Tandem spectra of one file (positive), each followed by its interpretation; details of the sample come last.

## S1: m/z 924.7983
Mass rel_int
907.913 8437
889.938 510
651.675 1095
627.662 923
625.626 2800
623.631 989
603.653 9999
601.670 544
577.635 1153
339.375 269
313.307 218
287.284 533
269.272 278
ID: Best ion formula, uncertain: C59H106NO6+. Retention 27.7 min.

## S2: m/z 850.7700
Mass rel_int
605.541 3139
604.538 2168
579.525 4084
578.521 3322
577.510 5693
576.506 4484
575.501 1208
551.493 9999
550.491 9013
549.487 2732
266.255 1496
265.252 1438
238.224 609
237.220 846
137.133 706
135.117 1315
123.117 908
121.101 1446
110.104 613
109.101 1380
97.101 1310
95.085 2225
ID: Best ion formula, uncertain: C53H102NO6+. The selected precursor is its M+2 isotope peak. Retention 27.7 min.

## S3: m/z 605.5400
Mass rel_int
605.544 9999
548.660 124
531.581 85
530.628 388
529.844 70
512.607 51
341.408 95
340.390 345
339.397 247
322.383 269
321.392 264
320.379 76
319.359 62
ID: Best ion formula, uncertain: C39H71O4+. The selected precursor is its M+2 isotope peak. Retention 28.3 min.

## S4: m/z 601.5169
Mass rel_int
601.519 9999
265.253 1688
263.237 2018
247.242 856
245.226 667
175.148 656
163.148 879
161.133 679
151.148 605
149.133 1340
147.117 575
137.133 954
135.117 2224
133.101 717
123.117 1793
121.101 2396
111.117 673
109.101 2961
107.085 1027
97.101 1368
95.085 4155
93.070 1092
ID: Best ion formula, uncertain: C39H69O4+. Retention 27.8 min.

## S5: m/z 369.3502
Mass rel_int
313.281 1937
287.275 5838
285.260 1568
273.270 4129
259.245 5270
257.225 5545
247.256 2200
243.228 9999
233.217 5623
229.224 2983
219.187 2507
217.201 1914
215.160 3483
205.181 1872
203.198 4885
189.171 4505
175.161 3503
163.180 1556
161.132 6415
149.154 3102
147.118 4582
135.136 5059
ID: Best ion formula, uncertain: C27H45+. A better scan would help confirm this. Some main peaks are unassigned, so the spectrum may be mixed. Retention 27.9 min.

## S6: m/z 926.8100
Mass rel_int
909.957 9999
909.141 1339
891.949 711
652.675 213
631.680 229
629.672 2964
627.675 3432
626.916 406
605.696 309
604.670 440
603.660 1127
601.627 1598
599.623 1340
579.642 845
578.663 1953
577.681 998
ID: Best ion formula, uncertain: C59H108NO6+. A better scan would help confirm this. Retention 27.8 min.

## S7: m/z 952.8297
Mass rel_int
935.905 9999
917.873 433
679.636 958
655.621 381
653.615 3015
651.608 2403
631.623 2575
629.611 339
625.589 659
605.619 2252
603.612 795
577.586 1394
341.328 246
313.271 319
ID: Best ion formula, uncertain: C61H110NO6+. Some main peaks are unassigned, so the spectrum may be mixed. Retention 28.2 min.

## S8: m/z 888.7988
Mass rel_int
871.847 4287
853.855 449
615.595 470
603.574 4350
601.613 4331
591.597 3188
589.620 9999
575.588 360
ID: Ion formula C56H106NO6+; adduct and structure open. A better scan would help confirm this. Retention 28.0 min.

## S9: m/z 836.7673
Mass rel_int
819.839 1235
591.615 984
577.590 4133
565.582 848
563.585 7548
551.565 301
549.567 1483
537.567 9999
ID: Ion formula C52H102NO6+; adduct and structure open. A better scan would help confirm this. Retention 27.9 min.

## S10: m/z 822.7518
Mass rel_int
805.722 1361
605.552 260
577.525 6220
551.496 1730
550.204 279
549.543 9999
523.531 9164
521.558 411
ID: Best ion formula, uncertain: C51H100NO6+. A better scan would help confirm this. Retention 27.7 min.

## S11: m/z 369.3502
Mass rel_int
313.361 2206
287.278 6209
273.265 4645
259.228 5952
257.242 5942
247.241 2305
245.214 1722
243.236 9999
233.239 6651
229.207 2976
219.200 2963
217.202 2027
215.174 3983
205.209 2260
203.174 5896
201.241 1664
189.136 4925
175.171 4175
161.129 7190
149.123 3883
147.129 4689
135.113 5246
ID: Best ion formula, uncertain: C27H45+. A better scan would help confirm this. Some main peaks are unassigned, so the spectrum may be mixed. Retention 28.1 min.

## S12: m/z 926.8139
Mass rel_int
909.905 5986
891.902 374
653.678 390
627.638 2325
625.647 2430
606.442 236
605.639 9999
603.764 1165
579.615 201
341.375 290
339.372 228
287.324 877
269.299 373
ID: Ion formula C59H108NO6+; adduct and structure open. A better scan would help confirm this. Retention 28.1 min.

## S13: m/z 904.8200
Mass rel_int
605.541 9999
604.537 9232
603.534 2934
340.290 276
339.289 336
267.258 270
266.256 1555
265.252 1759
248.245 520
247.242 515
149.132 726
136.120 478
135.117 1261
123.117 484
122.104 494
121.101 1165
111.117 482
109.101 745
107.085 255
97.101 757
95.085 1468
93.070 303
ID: Best ion formula, uncertain: C57H108NO6+. The selected precursor is its M+2 isotope peak. Retention 28.2 min.

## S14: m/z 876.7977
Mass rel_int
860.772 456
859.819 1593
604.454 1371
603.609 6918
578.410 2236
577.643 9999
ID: Ion formula C55H106NO6+; adduct and structure open. A better scan would help confirm this. Some main peaks are unassigned, so the spectrum may be mixed. Retention 28.1 min.

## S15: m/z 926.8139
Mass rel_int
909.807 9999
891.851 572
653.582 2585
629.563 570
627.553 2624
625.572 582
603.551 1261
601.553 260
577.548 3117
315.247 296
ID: Best ion formula, uncertain: C59H108NO6+. A better scan would help confirm this. Retention 28.0 min.

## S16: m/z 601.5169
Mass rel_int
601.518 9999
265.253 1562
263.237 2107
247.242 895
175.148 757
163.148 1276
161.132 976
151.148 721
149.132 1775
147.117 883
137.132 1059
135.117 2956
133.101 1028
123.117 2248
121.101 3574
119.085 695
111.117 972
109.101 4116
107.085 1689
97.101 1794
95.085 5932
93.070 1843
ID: Best ion formula, uncertain: C39H69O4+. Retention 27.9 min.

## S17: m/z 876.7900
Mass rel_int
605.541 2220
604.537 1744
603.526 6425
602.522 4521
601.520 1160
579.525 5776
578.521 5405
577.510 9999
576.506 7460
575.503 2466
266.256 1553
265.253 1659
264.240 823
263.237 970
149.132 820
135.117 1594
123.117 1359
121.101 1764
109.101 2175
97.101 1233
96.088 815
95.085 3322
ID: Best ion formula, uncertain: C55H104NO6+. The selected precursor is its M+2 isotope peak. Retention 27.7 min.

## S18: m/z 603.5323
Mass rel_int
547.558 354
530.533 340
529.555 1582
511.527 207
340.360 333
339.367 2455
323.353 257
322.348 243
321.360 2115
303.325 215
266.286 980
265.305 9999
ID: Best ion formula, uncertain: C39H71O4+. A better scan would help confirm this. Retention 28.2 min.

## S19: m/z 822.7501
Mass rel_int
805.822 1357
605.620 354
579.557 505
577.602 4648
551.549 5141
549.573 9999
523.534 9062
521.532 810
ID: Ion formula C51H100NO6+; adduct and structure open. A better scan would help confirm this. Retention 27.9 min.

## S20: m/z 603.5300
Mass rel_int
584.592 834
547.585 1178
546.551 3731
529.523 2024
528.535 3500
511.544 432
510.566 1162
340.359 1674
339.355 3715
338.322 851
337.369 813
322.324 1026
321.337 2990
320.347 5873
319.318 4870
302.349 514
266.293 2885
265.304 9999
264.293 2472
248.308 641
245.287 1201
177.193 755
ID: Ion formula C39H71O4+; adduct and structure open. A better scan would help confirm this. Retention 27.8 min.

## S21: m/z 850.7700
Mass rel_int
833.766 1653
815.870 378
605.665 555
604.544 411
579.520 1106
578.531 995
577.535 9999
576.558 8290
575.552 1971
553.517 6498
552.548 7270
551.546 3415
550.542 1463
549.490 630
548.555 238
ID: Best ion formula, uncertain: C53H102NO6+. The selected precursor is its M+2 isotope peak. Retention 27.9 min.

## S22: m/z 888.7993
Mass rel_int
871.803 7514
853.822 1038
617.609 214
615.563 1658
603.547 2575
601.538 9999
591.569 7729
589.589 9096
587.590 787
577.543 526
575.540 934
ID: Ion C56H106NO6+, likely [M+NH4]+ of C56H102O6; structure open. Retention 28.1 min.

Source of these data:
Acquired on: LTQ Velos ETD
Sample: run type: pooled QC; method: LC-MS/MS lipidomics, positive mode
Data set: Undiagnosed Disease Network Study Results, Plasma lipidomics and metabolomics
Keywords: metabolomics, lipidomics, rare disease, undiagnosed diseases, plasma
